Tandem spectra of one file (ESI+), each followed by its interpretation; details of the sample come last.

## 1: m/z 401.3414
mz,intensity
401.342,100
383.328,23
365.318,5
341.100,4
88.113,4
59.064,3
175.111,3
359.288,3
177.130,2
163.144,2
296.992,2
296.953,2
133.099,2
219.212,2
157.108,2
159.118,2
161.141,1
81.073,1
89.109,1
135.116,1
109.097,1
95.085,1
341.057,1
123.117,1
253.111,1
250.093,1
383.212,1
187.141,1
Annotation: Likely formula C27H44O2 ([M+H]+, ion C27H45O2+). Observed at 3.5 min.

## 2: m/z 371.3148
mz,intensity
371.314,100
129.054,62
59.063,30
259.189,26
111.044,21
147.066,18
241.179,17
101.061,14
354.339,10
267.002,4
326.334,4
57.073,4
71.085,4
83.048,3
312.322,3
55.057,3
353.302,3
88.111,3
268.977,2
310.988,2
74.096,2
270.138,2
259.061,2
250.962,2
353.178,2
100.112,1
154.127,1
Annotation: [M+H]+ of C22H42O4; best candidate, uncertain: Di(2-ethylhexyl) adipate, CCCCC(CC)COC(=O)CCCCC(=O)OCC(CC)CCCC. Likely class: Fatty Acyls. Observed at 3.7 min.
Chance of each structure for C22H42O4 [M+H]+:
Di(2-ethylhexyl) adipate, CCCCC(CC)COC(=O)CCCCC(=O)OCC(CC)CCCC (0.56)
Dioctyl adipate, CCCCCCCCOC(=O)CCCCC(=O)OCCCCCCCC (0.12)
bis(6-methylheptyl) hexanedioate, CC(C)CCCCCOC(=O)CCCCC(=O)OCCCCCC(C)C (0.04)
something else (0.28)
Annotated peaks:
371.314 precursor
259.189 C14H27O4+
241.179 C14H25O3+
147.066 C6H11O4+
129.054 C6H9O3+
111.044 C6H7O2+
101.061 C5H9O2+
83.048 C5H7O+
71.085 C5H11+

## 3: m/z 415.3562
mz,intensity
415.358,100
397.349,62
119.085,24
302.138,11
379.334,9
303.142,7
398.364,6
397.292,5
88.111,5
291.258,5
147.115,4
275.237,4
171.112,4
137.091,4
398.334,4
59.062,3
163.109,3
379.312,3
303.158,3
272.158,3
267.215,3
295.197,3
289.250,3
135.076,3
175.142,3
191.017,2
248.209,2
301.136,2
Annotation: Ion formula probably C28H47O2+. Likely class: Steroids and steroid derivatives. Observed at 3.7 min.
Chance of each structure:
C=C(CCC(C)C1CCC2C3=C(CCC21C)C1(C)CCC(O)CC1C(O)C3)C(C)C as [M+H]+ (0.10)
CC(C)CCCC(C)C1CC(O)C2(CO)C3=CCC4CC(O)CCC4(C)C3CCC12C as [M+H-H2O]+ (0.06)
24-methylenecholest-4-ene-3beta,6beta-diol, C=C(CCC(C)C1CCC2C3CC(O)C4=CC(O)CCC4(C)C3CCC12C)C(C)C as [M+H]+ (0.04)
something else (0.80)
Annotated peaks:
415.358 precursor
397.349 C28H45O+
379.334 C28H43+
275.237 C19H31O+
119.085 C9H11+

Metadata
Source: Homo sapiens
Study design: Lipidomics of HuH-7_Lok liver cell lines with stable overexpression or shRNA knockdown of NAFLD-associated genes such as PNPLA3, GCKR, PPP1R3B and TM6SF2. All cells were loaded with oleate-BSA before collection. The design compares modified lines with vector or non-targeting controls.
Medium: delipidated serum DMEM
Dose: 200 µM oleate for 24 h
Strain: HuH-7_Lok
Material: HuH-7_Lok liver cell line cells
Genotype: PNPLA3 I148M variant overexpression
Treatment: BSA-oleate
Project: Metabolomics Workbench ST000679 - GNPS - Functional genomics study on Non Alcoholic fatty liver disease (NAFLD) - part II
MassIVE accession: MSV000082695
